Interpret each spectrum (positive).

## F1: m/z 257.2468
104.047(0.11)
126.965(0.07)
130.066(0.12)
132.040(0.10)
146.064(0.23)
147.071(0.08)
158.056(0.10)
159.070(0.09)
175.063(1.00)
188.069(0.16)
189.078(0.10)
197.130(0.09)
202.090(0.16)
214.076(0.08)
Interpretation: Ion C16H33O2+, likely [M+H]+ of C16H32O2; structure open. Much of the strong signal is not assigned to this ion. Observed at 9.5 min.

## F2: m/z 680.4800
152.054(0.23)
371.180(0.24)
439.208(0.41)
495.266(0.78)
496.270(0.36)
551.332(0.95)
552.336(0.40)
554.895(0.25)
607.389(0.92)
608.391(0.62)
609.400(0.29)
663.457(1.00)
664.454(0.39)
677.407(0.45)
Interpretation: Best ion formula, uncertain: C42H67NO4P+. A better scan would help confirm this. Observed at 9.6 min.

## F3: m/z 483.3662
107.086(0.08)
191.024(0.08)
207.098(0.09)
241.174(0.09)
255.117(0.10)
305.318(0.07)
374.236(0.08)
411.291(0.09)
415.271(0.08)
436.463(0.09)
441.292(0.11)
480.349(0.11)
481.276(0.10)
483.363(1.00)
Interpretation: Best ion formula, uncertain: C26H52NaO6+. This ion alone may not settle the call. Observed at 9.7 min.

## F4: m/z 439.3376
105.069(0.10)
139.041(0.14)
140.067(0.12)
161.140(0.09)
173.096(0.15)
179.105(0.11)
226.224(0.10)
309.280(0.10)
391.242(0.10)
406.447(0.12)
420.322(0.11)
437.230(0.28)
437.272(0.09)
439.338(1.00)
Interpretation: Best ion formula, uncertain: C24H48NaO5+. This ion alone may not settle the call. Observed at 9.7 min.

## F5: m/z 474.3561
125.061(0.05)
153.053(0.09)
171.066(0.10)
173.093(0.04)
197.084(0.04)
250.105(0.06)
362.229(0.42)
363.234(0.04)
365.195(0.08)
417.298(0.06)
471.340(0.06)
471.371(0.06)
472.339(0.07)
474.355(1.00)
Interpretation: Best ion formula, uncertain: C29H48NO4+. Observed at 9.8 min.

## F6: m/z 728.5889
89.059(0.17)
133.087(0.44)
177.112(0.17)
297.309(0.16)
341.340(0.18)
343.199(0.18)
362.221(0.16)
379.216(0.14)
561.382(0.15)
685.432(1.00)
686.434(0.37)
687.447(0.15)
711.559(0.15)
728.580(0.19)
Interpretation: Precursor loses NH3 to 711.559. By mass alone: 89.059 C4H9O2+. Often a marker: 89.059 (polyethylene glycol unit); isomers are possible. Observed at 10.0 min.

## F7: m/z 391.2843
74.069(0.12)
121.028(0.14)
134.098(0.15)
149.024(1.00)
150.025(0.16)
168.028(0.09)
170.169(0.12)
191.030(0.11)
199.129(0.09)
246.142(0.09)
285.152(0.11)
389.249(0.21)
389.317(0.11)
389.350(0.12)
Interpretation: Peaks explained: 149.024 C8H5O3+, 121.028 C7H5O2+. Ion C24H39O4+, likely [M+H]+ of C24H38O4; structure open. Observed at 10.0 min.

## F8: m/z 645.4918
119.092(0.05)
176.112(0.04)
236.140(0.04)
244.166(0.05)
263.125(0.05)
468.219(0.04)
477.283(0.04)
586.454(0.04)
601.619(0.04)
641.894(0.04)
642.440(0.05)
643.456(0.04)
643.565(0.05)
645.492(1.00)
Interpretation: Best ion formula, uncertain: C34H70NaO9+. This ion alone may not settle the call. Observed at 10.1 min.

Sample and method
Source: Pseudomonas aeruginosa
Acquired on: maXis
Preparation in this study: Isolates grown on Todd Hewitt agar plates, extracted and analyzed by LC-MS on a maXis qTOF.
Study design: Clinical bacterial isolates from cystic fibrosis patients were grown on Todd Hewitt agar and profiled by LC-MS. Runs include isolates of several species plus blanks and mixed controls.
Medium: Todd Hewitt agar
Material: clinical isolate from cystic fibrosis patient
Data set: CF Strains Todd Hewitt Agar
Tags: Cystic fibrosis, bacterial isolates
Repository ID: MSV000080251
